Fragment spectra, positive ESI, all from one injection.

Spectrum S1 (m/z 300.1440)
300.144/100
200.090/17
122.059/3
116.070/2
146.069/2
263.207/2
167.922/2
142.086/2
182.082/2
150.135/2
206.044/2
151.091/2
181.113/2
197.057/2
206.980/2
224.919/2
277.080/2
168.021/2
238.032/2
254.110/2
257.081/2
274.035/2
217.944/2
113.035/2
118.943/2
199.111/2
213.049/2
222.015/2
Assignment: Small ions: 116.070 C5H10NO2+, 113.035 C4H5N2O2+. No formula scored well. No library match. tR 0.5 min.

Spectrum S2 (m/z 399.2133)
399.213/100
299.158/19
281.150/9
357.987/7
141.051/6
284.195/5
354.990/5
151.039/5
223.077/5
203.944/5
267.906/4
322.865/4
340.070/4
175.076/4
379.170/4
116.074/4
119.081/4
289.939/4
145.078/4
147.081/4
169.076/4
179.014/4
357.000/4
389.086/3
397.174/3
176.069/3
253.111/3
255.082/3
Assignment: Ion formula probably C22H32NaO5+. tR 2.2 min.

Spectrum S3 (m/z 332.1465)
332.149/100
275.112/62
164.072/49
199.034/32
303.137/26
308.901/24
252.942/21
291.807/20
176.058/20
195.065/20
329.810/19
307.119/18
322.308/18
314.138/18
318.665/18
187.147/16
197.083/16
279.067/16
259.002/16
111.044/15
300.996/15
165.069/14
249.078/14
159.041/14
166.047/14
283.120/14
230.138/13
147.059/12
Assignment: Precursor loses H2O to 314.138. Small ions: 111.044 C6H7O2+. No formula scored well. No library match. tR 2.3 min.

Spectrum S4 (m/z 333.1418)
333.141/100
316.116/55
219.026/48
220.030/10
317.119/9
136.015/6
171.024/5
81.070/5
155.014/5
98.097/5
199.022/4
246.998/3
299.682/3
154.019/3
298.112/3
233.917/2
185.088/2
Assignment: [M+H]+ of C15H19F3N2O3, probably Flecainide meta-O-dealkylated, O=C(NCC1CCCCN1)c1cc(O)ccc1OCC(F)(F)F. tR 2.9 min.
Ranked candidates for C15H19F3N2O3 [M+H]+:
- Flecainide meta-O-dealkylated, O=C(NCC1CCCCN1)c1cc(O)ccc1OCC(F)(F)F (76%)
- not listed (24%)
Annotated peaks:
- 81.070 C6H9+
- 98.097 C6H12N+
- 136.015 C7H4O3+•
- 155.014 C7H4FO3+
- 185.088 C9H11F2N2+
- 219.026 C9H6F3O3+
- 316.116 C15H17F3NO3+ loss of NH3
- 333.141 C15H20F3N2O3+ precursor

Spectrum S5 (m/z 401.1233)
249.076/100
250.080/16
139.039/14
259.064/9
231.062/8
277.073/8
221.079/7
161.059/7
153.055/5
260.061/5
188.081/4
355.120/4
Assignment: Likely formula C21H20O8 ([M+H]+, ion C21H21O8+). tR 3.3 min.
Annotated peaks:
- 139.039 C7H7O3+
- 153.055 C8H9O3+
- 161.059 C10H9O2+
- 221.079 C12H13O4+
- 249.076 C13H13O5+

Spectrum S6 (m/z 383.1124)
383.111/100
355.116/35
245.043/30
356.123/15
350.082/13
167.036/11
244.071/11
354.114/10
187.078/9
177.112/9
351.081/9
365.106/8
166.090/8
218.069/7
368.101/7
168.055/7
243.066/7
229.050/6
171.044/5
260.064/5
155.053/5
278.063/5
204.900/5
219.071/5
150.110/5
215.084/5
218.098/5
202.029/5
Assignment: Ion formula probably C21H19O7+. tR 3.6 min.

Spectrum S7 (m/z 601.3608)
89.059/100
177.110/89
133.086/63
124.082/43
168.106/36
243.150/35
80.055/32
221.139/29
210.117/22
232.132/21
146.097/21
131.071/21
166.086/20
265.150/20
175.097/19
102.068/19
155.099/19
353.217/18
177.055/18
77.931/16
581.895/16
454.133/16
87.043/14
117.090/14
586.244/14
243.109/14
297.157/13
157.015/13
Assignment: Small ions: 146.097 C10H12N+, 89.059 C4H9O2+. No formula scored well. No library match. tR 3.9 min.

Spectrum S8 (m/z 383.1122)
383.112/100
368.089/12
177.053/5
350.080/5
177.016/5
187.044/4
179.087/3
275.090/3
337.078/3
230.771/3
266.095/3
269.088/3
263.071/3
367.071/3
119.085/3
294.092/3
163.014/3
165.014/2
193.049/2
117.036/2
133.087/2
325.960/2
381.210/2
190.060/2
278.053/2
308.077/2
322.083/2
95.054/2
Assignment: Ion formula probably C21H19O7+. tR 4.0 min.

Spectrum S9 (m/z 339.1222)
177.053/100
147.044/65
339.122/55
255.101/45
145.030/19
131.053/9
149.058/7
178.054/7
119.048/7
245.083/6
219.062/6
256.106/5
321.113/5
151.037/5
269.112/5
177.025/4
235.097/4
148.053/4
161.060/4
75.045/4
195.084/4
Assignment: Composition C20H19O5+; not identified further. A better scan would help confirm this. tR 4.0 min.

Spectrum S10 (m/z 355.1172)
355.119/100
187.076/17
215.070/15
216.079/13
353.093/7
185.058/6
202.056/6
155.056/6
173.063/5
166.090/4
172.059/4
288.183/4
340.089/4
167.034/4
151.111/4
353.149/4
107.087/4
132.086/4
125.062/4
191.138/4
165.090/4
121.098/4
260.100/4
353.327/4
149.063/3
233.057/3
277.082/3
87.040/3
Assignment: Likely formula C20H18O6 ([M+H]+, ion C20H19O6+). tR 4.0 min.

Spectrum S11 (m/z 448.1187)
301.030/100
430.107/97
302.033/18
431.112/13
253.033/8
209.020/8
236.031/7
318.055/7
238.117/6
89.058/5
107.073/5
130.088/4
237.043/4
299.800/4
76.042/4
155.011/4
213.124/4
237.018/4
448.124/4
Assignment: Ion formula probably C17H20F6NO6+. tR 4.3 min.
Annotated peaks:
- 155.011 C8H2F3+
- 430.107 C17H18F6NO5+ loss of H2O
- 448.124 C17H20F6NO6+ precursor

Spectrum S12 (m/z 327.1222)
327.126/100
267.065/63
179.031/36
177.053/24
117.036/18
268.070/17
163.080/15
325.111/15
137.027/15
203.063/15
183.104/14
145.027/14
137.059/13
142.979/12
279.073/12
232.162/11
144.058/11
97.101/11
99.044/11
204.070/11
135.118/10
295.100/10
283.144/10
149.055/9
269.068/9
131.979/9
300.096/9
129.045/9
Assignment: Small ions: 135.118 C10H15+, 129.045 C8H5N2+, 97.101 C7H13+. No formula scored well. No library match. tR 4.3 min.

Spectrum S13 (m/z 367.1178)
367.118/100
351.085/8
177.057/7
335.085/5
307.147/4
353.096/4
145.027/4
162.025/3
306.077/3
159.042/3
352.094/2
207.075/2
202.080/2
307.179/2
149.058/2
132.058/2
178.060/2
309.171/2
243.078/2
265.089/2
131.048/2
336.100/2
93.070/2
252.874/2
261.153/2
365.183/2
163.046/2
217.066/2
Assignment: Ion formula probably C19H20NaO6+. A better scan would help confirm this. tR 4.4 min.

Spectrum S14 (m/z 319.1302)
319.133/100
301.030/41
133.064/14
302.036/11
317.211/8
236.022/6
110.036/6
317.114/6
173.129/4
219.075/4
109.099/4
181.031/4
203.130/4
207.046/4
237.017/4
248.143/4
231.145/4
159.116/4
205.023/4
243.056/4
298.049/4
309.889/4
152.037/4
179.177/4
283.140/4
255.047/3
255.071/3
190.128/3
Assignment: Ion formula probably C19H20NaO3+. Another ion of the same compound would help confirm this. tR 4.4 min.

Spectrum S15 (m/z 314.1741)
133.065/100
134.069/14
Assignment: Ion formula probably C19H24NO3+. tR 4.4 min.
Annotated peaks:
- 133.065 C9H9O+

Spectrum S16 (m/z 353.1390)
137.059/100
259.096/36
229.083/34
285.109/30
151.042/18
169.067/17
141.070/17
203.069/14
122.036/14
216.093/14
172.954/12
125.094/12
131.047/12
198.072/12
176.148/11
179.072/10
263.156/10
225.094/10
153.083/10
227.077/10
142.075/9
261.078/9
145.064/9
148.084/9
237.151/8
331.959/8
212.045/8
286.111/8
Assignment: Small ions: 141.070 C11H9+. No formula scored well. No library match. tR 4.6 min.

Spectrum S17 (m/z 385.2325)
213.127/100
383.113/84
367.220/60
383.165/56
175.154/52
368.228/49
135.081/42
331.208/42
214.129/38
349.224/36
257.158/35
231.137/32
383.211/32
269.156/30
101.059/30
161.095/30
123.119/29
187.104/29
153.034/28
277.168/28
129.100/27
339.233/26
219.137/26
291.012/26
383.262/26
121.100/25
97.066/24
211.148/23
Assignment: Precursor loses H2O to 367.220. Small ions: 121.100 C9H13+, 97.066 C6H9O+. No formula scored well. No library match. tR 4.7 min.

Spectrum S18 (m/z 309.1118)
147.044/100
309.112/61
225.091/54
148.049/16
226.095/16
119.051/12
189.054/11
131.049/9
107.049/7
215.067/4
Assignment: [M+H]+ of C19H16O4, probably Bisdemethoxycurcumin, O=C(C=Cc1ccc(O)cc1)CC(=O)C=Cc1ccc(O)cc1. Class: Diarylheptanoids. tR 4.9 min.
Ranked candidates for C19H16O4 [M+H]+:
- Bisdemethoxycurcumin, O=C(C=Cc1ccc(O)cc1)CC(=O)C=Cc1ccc(O)cc1 (88%)
- not listed (12%)
Annotated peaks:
- 107.049 C7H7O+
- 131.049 C9H7O+
- 147.044 C9H7O2+ coumaroyl acylium
- 189.054 C11H9O3+
- 225.091 C15H13O2+ loss of C4H4O2
- 309.112 C19H17O4+ precursor

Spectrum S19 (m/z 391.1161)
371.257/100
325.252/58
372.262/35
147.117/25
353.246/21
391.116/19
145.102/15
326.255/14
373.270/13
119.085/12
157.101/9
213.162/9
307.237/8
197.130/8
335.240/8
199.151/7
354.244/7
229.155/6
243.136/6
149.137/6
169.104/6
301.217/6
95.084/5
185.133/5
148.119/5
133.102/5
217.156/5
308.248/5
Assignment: Composition C21H20NaO6+; not identified further. Another ion of the same compound would help confirm this. Some main peaks are unassigned, so the spectrum may be mixed. tR 5.1 min.

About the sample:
Species: Homo sapiens
Mass spectrometer: maXis
Study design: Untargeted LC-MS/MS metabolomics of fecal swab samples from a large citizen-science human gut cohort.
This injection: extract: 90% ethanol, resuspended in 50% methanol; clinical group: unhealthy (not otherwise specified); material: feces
Data set: AmericanGut3K dataset
Tags: Fecal
